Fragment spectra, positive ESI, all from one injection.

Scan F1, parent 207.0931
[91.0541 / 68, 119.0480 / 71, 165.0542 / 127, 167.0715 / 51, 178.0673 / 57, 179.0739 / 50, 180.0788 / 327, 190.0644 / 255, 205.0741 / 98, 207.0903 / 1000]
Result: Low-mass fragments fit 91.0541 C7H7+. Commonly read as 91.0541 (benzyl or tropylium), though other structures fit.

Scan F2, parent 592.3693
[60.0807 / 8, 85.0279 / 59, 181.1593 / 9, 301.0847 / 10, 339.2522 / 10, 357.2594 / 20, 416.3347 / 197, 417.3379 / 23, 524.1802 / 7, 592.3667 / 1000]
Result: Mass differences fit C6H8O6 to 416.3347. Low-mass fragments fit 85.0279 C4H5O2+. Commonly read as 85.0279 (the acylcarnitine marker), though other structures fit.

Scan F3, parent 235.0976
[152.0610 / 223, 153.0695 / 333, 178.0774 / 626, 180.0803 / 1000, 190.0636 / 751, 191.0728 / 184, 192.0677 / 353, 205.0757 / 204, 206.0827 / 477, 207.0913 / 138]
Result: Ion C14H11N4+, likely [M+H]+ of C14H10N4; structure open.

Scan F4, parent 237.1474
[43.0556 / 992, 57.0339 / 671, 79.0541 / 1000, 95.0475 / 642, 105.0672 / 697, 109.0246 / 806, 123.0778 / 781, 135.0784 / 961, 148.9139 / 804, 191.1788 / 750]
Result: Low-mass fragments fit 79.0541 C6H7+, 57.0339 C3H5O+.

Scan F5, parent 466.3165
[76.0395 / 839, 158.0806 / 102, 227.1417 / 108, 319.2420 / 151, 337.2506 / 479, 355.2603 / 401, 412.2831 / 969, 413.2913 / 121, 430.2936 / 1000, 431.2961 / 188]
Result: Tentatively glycohyocholic acid, CC(CCC(=O)NCC(=O)O)C1CCC2C3C(O)C(O)C4CC(O)CCC4(C)C3CCC12C (C26H43NO6, [M+H]+). Likely class: Steroids and steroid derivatives.
Candidates for C26H43NO6 [M+H]+, with the chance of each: glycohyocholic acid, CC(CCC(=O)NCC(=O)O)C1CCC2C3C(O)C(O)C4CC(O)CCC4(C)C3CCC12C 63%; not listed 37%
Peak formulas, by exact mass: 76.0395 = C2H6NO2+; 158.0806 = C7H12NO3+; 227.1417 = C16H19O+; 319.2420 = C24H31+; 337.2506 = C24H33O+; 412.2831 = C26H38NO3+ (3 H2O lost); 413.2913 = C26H39NO3+•; 430.2936 = C26H40NO4+ (2 H2O lost)

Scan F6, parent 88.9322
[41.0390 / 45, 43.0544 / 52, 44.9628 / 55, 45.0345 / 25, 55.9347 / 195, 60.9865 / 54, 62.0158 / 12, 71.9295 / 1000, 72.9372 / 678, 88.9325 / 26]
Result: Likely inorganic or metal-containing ion.

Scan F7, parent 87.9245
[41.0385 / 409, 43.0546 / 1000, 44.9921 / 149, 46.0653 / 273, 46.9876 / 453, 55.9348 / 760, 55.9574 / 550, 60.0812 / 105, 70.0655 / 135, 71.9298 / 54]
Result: Unassigned.

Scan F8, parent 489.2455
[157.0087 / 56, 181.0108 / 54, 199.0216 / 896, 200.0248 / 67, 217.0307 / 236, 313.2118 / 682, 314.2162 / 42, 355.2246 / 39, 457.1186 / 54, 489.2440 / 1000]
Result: [M+Na]+ of C25H38O8; probably Androsterone glucuronide, CC12CCC3C(CCC4CC(OC5OC(C(=O)O)C(O)C(O)C5O)CCC43C)C1CCC2=O or a near isomer.
Candidates for C25H38O8 [M+Na]+, with the chance of each: Androsterone glucuronide, CC12CCC3C(CCC4CC(OC5OC(C(=O)O)C(O)C(O)C5O)CCC43C)C1CCC2=O 86%; 5alpha-dihydrotestosterone 17-O-(beta-glucuronate), CC12CCC(=O)CC1CCC1C2CCC2(C)C(OC3OC(C(=O)O)C(O)C(O)C3O)CCC12 5%; not listed 9%
Peak formulas, by exact mass: 181.0108 = C6H6NaO5+; 199.0216 = C6H8NaO6+; 217.0307 = C6H10NaO7+; 313.2118 = C19H30NaO2+; 489.2440 = C25H38NaO8+ precursor

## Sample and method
Organism or sample type: Homo sapiens
Acquired on: 6545 Q-TOF LC/MS
Study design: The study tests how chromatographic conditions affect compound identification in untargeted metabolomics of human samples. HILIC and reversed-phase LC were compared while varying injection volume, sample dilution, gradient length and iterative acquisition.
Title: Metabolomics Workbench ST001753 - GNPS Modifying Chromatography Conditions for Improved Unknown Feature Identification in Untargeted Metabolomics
